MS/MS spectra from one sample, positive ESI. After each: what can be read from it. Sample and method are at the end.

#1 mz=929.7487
strong (>30%): 929.7560 [precursor]
medium (5-30%): 67.0549 [C5H7+] 69.0706 [C5H9+] 74.0971 81.0705 [C6H9+] 88.1126 95.0861 [C7H11+] 109.1015 [C8H13+]
weak (<5%): 71.0863 [C5H11+] 79.0550 [C6H7+] 83.0862 [C6H11+] 85.1018 [C6H13+] 91.0549 [C7H7+] 93.0704 [C7H9+] 97.1014 [C7H13+] 105.0703 [C8H9+] 107.0856 [C8H11+] 121.1015 [C9H13+] 123.1167 [C9H15+] 565.5231 [C36H69O4+] 643.5052 [C42H68NaO3+] 647.5012 [C41H68NaO4+]
Which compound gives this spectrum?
The ion is C59H102NaO6+. Confidence 0.90. It comes off at 12.9 min.

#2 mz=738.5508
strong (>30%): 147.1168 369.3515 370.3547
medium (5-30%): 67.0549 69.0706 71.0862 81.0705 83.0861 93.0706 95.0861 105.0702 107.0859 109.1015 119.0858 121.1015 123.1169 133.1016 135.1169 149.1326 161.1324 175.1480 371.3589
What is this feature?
Fragments with one fitting formula: 161.1324 C12H17+, 149.1326 C11H17+, 147.1168 C11H15+, 135.1169 C10H15+, 133.1016 C10H13+, 123.1169 C9H15+, 121.1015 C9H13+, 119.0858 C9H11+, 109.1015 C8H13+, 107.0859 C8H11+, 105.0702 C8H9+, 95.0861 C7H11+, 93.0706 C7H9+, 83.0861 C6H11+, 81.0705 C6H9+, 71.0862 C5H11+, 69.0706 C5H9+, 67.0549 C5H7+. No formula scored well. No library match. It comes off at 12.9 min.

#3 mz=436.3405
strong (>30%): 149.0233 [C8H5O3+]
medium (5-30%): 57.0707 [C4H9+] 71.0862 [C5H11+] 167.0336 [C8H7O4+]
weak (<5%): 69.0704 73.0291 81.0701 88.1125 95.0859 111.1173 113.1328 150.0270 279.1594 [C16H23O4+] 391.2864 403.3132 405.3069 436.3420 [precursor]
Annotation?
C26H46NO4+; most likely C26H42O4 as [M+NH4]+. No structure assigned. Confidence 0.92. It comes off at 12.9 min.
Chance of each structure for C26H42O4 [M+NH4]+: Dinonyl phthalate, CCCCCCCCCOC(=O)c1ccccc1C(=O)OCCCCCCCCC 11%; Octyl decyl phthalate, CCCCCCCCCCOC(=O)c1ccccc1C(=O)OCCCCCCCC 5%; 1-O-heptyl 2-O-undecyl benzene-1,2-dicarboxylate, CCCCCCCCCCCOC(=O)c1ccccc1C(=O)OCCCCCCC 4%; bis(2-ethylheptyl) benzene-1,2-dicarboxylate, CCCCCC(CC)COC(=O)c1ccccc1C(=O)OCC(CC)CCCCC 3%; other 77%

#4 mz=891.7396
strong (>30%): 88.1126 891.7404 [precursor]
medium (5-30%): 67.0549 [C5H7+] 69.0706 [C5H9+] 71.0863 [C5H11+] 74.0971 81.0705 [C6H9+] 83.0861 [C6H11+] 85.1017 [C6H13+] 93.0703 [C7H9+] 95.0860 [C7H11+] 97.1017 [C7H13+] 102.1281 109.1015 [C8H13+] 577.5191
weak (<5%): 79.0548 [C6H7+] 107.0861 [C8H11+] 121.1010 [C9H13+] 123.1171 [C9H15+] 264.2679 589.5156 [C36H70NaO4+] 611.5025
Which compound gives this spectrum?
The ion is C56H100NaO6+. Likely class: Glycerolipids. Confidence 0.97. It comes off at 12.9 min.

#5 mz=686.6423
strong (>30%): 159.1166 [C12H15+] 367.3355 [C27H43+] 385.3461 [C27H45O+]
medium (5-30%): 67.0549 [C5H7+] 81.0705 [C6H9+] 83.0860 [C6H11+] 95.0860 [C7H11+] 105.0702 [C8H9+] 107.0859 [C8H11+] 109.1017 [C8H13+] 119.0855 [C9H11+] 121.1014 [C9H13+] 131.0855 [C10H11+] 133.1013 [C10H13+] 145.1012 [C11H13+] 147.1167 [C11H15+] 161.1321 [C12H17+] 173.1330 [C13H17+] 201.1637 [C15H21+] 213.1638 [C16H21+] 368.3391 386.3507
Identity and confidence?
[M+NH4]+ of C45H80O3; a weak lead is CCCCCCCCCCCCCCCCCC(=O)OC1CCC2(C)C3CCC4(C)C(C(C)CCCC(C)C)CCC4C3CC3OC32C1 or something close to it. Likely class: Steroids and steroid derivatives. Confidence 0.52. It comes off at 12.9 min.
Chance of each structure for C45H80O3 [M+NH4]+: CCCCCCCCCCCCCCCCCC(=O)OC1CCC2(C)C3CCC4(C)C(C(C)CCCC(C)C)CCC4C3CC3OC32C1 19%; CCCCCCCCCCCCCCCCCC(=O)OC1CC(O)CC2=CCC3C4CCC(C(C)CCCC(C)C)C4(C)CCC3C21C 8%; CCCCCCCCCCCCCCCCCC(=O)OC1CCC2(C)C(=CC(O)C3C2CCC2(C)C(C(C)CCCC(C)C)CCC32)C1 5%; other 68%

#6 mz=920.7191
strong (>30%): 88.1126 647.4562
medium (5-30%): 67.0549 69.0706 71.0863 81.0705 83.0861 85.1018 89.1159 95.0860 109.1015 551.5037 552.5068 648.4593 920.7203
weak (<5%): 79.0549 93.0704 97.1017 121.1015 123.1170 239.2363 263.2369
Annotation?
Fragments with one fitting formula: 109.1015 C8H13+, 95.0860 C7H11+, 88.1126 C5H14N+, 85.1018 C6H13+, 83.0861 C6H11+, 81.0705 C6H9+, 71.0863 C5H11+, 69.0706 C5H9+, 67.0549 C5H7+. No formula scored well. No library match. It comes off at 12.9 min.

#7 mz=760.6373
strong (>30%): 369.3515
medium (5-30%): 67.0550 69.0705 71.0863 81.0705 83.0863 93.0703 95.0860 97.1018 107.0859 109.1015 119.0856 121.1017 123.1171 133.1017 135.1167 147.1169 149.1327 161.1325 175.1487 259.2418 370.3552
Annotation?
Fragments with one fitting formula: 161.1325 C12H17+, 149.1327 C11H17+, 147.1169 C11H15+, 135.1167 C10H15+, 133.1017 C10H13+, 123.1171 C9H15+, 121.1017 C9H13+, 119.0856 C9H11+, 109.1015 C8H13+, 107.0859 C8H11+, 97.1018 C7H13+, 95.0860 C7H11+, 93.0703 C7H9+, 83.0863 C6H11+, 81.0705 C6H9+, 71.0863 C5H11+, 69.0705 C5H9+, 67.0550 C5H7+. No formula scored well. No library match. It comes off at 13.0 min.

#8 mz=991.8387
strong (>30%): 88.1126 [C5H14N+]
medium (5-30%): 81.0707 [C6H9+] 95.0863 [C7H11+] 102.1286 [C6H16N+] 109.1020 [C8H13+] 111.0928 [C6H11N2+] 184.0741
weak (<5%): 69.0707 71.0864 83.0863 [C6H11+] 85.1021 [C6H13+] 86.0970 [C5H12N+] 93.0704 [C7H9+] 105.0705 121.1021 [C9H13+] 605.5529 607.5613 689.4664 691.4785 717.3720 750.1199 931.7618
What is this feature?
Tentative composition C63H111N2O6+. This ion alone may not settle the call. Confidence 0.89. It comes off at 12.9 min.

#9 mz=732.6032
strong (>30%): 81.0705 [C6H9+] 95.0860 [C7H11+] 109.1016 [C8H13+] 159.1167 [C12H15+] 367.3358 [C27H43+] 369.3517 [C27H45+] 399.3618 [C28H47O+] 403.3123
medium (5-30%): 69.0705 [C5H9+] 83.0861 [C6H11+] 97.1018 [C7H13+] 105.0702 [C8H9+] 107.0859 [C8H11+] 119.0857 [C9H11+] 123.1172 [C9H15+] 133.1013 [C10H13+] 147.1168 [C11H15+] 161.1324 [C12H17+] 368.3405 400.3646 647.5728 679.6033 [C44H82KNO+•]
What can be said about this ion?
Tentative composition C47H83KNO2+. This ion alone may not settle the call. Confidence 0.61. It comes off at 13.0 min.

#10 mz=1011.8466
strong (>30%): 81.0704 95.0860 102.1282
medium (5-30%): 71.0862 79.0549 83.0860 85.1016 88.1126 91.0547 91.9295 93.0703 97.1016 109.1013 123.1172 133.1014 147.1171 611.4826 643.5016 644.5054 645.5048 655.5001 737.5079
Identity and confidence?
Fragments with one fitting formula: 147.1171 C11H15+, 133.1014 C10H13+, 123.1172 C9H15+, 109.1013 C8H13+, 102.1282 C6H16N+, 97.1016 C7H13+, 95.0860 C7H11+, 93.0703 C7H9+, 91.0547 C7H7+, 88.1126 C5H14N+, 85.1016 C6H13+, 83.0860 C6H11+, 81.0704 C6H9+, 79.0549 C6H7+, 71.0862 C5H11+. No formula scored well. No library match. It comes off at 13.0 min.

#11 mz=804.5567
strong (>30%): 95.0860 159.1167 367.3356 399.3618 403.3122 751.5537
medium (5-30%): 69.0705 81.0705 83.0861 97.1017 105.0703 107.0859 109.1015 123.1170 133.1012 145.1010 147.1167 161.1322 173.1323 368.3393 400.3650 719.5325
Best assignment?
Fragments with one fitting formula: 161.1322 C12H17+, 159.1167 C12H15+, 147.1167 C11H15+, 145.1010 C11H13+, 133.1012 C10H13+, 123.1170 C9H15+, 109.1015 C8H13+, 107.0859 C8H11+, 105.0703 C8H9+, 97.1017 C7H13+, 95.0860 C7H11+, 83.0861 C6H11+, 81.0705 C6H9+, 69.0705 C5H9+. No formula scored well. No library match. It comes off at 13.0 min.

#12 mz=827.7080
strong (>30%): 827.7089 [precursor]
medium (5-30%): 67.0551 [C5H7+] 69.0705 [C5H9+] 71.0861 [C5H11+] 81.0705 [C6H9+] 83.0862 [C6H11+] 85.1017 [C6H13+] 95.0860 [C7H11+] 97.1014 [C7H13+] 109.1015 [C8H13+]
weak (<5%): 96.0896 111.1175 [C8H15+] 123.1172 [C9H15+] 135.1174 [C10H15+] 523.4725 545.4543 [C33H62NaO4+] 549.4873 551.4979 552.4980 553.5009 571.4705 [C35H64NaO4+] 577.5215
Which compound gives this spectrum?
C51H96NaO6+; most likely C51H96O6 as [M+Na]+. No structure assigned. Confidence 0.88. It comes off at 13.0 min.

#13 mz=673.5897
strong (>30%): 67.0548 [C5H7+] 69.0705 [C5H9+] 81.0705 [C6H9+] 93.0702 [C7H9+] 95.0860 [C7H11+] 107.0859 [C8H11+] 109.1016 [C8H13+] 147.1166 [C11H15+] 369.3512 [C27H45+] 673.5925 [precursor]
medium (5-30%): 83.0861 [C6H11+] 105.0701 [C8H9+] 119.0857 [C9H11+] 121.1014 [C9H13+] 123.1172 [C9H15+] 133.1012 [C10H13+] 135.1166 [C10H15+] 145.1013 [C11H13+] 149.1324 [C11H17+] 161.1326 [C12H17+] 175.1481 [C13H19+] 385.3110 [C26H41O2+]
What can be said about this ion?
Probably CE 20:4, C47H76O2, as [M+H]+. Confidence 0.84. It comes off at 13.1 min.

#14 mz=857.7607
strong (>30%): 67.0550 [C5H7+] 69.0706 [C5H9+] 71.0862 [C5H11+] 81.0705 [C6H9+] 83.0862 [C6H11+] 95.0861 [C7H11+] 109.1015 [C8H13+] 601.5187 [C39H69O4+] 857.7573 [precursor]
medium (5-30%): 85.1018 [C6H13+] 93.0705 [C7H9+] 97.1013 [C7H13+] 107.0863 [C8H11+] 121.1020 [C9H13+] 123.1173 [C9H15+] 135.1174 [C10H15+] 313.2726 527.4835 [C36H63O2+] 575.5043 [C37H67O4+] 577.5215 [C37H69O4+] 602.5215 839.7452
Identity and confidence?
C55H101O6+; most likely C55H100O6 as [M+H]+. No structure assigned. Confidence 0.84. It comes off at 13.0 min.

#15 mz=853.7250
strong (>30%): 853.7251 [precursor]
medium (5-30%): 67.0549 [C5H7+] 71.0862 [C5H11+] 81.0705 [C6H9+] 83.0860 [C6H11+] 85.1017 [C6H13+] 95.0861 [C7H11+] 109.1018 [C8H13+] 575.5080 [C37H67O4+]
weak (<5%): 69.0705 [C5H9+] 93.0702 [C7H9+] 97.1018 [C7H13+] 121.1018 [C9H13+] 123.1172 [C9H15+] 239.2371 [C16H31O+] 551.5061 554.5156 573.4871 576.5090 578.5174 579.5206 597.4870 [C37H66NaO4+]
Annotation?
C53H98NaO6+; most likely C53H98O6 as [M+Na]+. No structure assigned. Likely class: Glycerolipids. Confidence 0.72. It comes off at 13.1 min.

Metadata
Organism or sample type: Homo sapiens
This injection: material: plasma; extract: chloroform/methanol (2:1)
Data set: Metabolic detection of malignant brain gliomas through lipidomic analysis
